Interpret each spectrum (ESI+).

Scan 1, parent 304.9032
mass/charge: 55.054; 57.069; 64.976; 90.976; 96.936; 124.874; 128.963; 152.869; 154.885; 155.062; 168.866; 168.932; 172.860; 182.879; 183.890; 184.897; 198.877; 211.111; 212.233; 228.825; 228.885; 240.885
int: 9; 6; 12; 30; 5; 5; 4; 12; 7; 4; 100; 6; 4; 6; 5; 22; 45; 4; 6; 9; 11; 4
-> Reads as inorganic or metal-containing ion.

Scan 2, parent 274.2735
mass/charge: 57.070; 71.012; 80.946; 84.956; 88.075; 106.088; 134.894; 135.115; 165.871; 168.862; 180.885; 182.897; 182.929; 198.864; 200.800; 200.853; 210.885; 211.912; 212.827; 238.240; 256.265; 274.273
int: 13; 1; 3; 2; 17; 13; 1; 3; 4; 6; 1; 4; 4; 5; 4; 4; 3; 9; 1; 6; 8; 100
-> Tentatively Lauryldiethanolamine, CCCCCCCCCCCCN(CCO)CCO or a related isomer (C16H35NO2, [M+H]+).

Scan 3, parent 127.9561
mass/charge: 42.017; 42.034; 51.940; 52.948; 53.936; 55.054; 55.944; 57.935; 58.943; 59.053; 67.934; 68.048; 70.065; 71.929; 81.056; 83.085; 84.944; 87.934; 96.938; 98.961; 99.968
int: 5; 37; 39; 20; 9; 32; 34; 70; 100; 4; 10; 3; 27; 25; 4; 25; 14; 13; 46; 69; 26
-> Reads as inorganic or metal-containing ion.

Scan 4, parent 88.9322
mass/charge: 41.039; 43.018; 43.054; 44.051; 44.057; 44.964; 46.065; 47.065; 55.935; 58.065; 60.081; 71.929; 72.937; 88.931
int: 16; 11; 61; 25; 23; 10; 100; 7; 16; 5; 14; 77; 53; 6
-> Reads as iron adduct ion (FeHO2+).

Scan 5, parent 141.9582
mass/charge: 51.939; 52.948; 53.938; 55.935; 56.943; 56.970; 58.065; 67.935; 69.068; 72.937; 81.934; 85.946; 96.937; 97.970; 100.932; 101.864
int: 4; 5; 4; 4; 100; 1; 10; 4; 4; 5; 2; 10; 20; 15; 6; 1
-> Reads as inorganic or metal-containing ion.

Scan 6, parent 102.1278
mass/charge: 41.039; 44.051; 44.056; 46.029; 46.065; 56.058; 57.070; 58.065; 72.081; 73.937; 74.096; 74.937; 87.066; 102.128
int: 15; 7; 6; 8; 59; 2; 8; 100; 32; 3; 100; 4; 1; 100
ann: C3H5+; -; -; -; C2H8N+; -; C4H9+; C3H8N+; C4H10N+; -; C4H12N+; -; -; precursor
-> Likely Triethylamine, CCN(CC)CC (C6H15N, [M+H]+). Likely class: Organonitrogen compounds.
Chance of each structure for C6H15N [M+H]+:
Triethylamine, CCN(CC)CC: 80%
other: 20%

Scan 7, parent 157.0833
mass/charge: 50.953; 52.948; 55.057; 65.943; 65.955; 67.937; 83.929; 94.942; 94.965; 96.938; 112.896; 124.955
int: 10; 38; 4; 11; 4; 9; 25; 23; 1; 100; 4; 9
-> Reads as inorganic or metal-containing ion.

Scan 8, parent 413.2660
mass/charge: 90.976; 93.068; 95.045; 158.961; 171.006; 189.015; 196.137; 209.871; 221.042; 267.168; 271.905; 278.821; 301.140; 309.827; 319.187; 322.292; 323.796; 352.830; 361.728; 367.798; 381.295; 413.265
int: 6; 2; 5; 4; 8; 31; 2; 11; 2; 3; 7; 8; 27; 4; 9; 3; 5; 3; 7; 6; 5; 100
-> Tentatively Diisooctyl phthalate, CC(C)CCCCCOC(=O)c1ccccc1C(=O)OCCCCCC(C)C or a related isomer (C24H38O4, [M+Na]+).

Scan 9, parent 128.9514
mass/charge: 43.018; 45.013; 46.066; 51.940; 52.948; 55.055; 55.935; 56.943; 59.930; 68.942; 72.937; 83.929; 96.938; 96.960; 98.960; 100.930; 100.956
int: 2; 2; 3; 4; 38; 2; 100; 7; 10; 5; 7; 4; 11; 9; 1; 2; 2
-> Reads as inorganic or metal-containing ion.

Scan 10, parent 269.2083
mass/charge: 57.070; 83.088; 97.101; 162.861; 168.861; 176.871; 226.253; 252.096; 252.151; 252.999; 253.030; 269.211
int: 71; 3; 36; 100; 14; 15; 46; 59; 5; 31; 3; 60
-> Low-mass fragments fit 57.070 C4H9+.

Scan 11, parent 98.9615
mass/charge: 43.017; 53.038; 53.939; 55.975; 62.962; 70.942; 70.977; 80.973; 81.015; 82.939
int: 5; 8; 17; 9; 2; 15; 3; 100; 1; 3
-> Reads as inorganic or metal-containing ion.

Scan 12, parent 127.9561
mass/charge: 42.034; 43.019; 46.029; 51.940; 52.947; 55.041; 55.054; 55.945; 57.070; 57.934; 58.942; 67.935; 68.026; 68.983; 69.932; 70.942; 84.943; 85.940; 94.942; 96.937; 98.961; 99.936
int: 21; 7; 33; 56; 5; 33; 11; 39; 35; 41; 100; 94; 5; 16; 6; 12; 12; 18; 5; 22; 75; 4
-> Reads as inorganic or metal-containing ion.

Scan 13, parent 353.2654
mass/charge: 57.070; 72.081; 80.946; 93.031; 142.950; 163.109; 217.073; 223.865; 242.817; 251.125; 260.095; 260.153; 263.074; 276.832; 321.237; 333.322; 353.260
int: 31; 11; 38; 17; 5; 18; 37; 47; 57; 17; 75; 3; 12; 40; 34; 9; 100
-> Low-mass fragments fit 72.081 C4H10N+, 57.070 C4H9+.

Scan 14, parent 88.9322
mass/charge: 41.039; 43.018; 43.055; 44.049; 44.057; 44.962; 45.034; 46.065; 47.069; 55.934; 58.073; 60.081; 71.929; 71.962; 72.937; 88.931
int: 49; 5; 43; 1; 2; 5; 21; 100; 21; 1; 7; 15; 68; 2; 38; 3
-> Reads as iron adduct ion (FeHO2+).

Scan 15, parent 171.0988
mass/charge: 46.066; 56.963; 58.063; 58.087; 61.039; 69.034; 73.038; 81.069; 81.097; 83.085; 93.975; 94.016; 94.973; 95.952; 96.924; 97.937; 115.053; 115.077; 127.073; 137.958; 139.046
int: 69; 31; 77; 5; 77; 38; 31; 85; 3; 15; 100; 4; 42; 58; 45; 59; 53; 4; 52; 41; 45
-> Low-mass fragments fit 83.085 C6H11+.

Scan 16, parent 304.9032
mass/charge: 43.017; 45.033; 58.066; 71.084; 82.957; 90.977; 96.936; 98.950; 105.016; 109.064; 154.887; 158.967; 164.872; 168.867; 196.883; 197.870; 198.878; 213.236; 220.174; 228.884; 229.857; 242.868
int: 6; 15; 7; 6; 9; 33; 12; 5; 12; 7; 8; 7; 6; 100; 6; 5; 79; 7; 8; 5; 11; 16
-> Reads as inorganic or metal-containing ion.

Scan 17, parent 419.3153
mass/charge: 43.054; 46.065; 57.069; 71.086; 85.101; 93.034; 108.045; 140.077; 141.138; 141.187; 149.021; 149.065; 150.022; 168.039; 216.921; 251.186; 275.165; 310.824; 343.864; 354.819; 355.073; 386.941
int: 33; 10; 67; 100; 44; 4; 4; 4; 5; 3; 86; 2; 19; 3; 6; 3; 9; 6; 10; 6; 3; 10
ann: C3H7+; -; C4H9+; C5H11+; C6H13+; C6H5O+; -; -; -; -; -; -; -; -; -; -; -; -; -; -; -; -
-> Ion formula probably C26H43O4+. The call may need more than this one scan.

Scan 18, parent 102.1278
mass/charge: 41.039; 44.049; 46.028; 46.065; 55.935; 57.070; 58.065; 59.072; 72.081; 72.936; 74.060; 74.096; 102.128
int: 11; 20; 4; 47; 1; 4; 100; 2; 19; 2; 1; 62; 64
ann: C3H5+; C2H6N+; -; C2H8N+; -; C4H9+; C3H8N+; -; C4H10N+; -; -; C4H12N+; precursor
-> Likely Triethylamine, CCN(CC)CC (C6H15N, [M+H]+).
Chance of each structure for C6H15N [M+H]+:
Triethylamine, CCN(CC)CC: 80%
other: 20%

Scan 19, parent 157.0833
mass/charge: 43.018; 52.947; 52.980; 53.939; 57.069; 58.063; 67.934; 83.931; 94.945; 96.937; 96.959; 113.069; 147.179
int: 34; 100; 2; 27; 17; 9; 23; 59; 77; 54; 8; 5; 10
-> Reads as inorganic or metal-containing ion.

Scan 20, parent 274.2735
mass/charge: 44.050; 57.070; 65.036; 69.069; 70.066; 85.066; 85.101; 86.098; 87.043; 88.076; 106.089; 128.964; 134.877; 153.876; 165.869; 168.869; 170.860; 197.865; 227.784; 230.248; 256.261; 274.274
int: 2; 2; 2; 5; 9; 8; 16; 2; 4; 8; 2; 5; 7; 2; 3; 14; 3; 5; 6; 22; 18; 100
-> Tentatively Lauryldiethanolamine, CCCCCCCCCCCCN(CCO)CCO or a related isomer (C16H35NO2, [M+H]+).

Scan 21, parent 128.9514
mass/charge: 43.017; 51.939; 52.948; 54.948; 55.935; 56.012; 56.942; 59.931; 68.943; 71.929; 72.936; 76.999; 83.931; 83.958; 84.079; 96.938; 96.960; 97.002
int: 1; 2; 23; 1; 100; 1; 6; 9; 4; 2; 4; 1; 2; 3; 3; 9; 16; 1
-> Reads as inorganic or metal-containing ion.

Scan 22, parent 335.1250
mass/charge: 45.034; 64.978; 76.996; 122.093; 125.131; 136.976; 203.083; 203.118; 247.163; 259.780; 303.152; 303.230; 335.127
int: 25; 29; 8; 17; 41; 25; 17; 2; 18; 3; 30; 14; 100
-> Losses from the precursor: C5H8O4 to 203.083. Low-mass fragments fit 45.034 C2H5O+.

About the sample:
Organism or sample type: Homo sapiens
Mass spectrometer: 6545 Q-TOF LC/MS
Study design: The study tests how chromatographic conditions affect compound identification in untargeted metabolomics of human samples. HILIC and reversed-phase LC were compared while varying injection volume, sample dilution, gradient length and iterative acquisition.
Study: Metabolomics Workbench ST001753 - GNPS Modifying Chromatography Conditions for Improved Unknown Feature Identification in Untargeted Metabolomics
Tags: GNPS
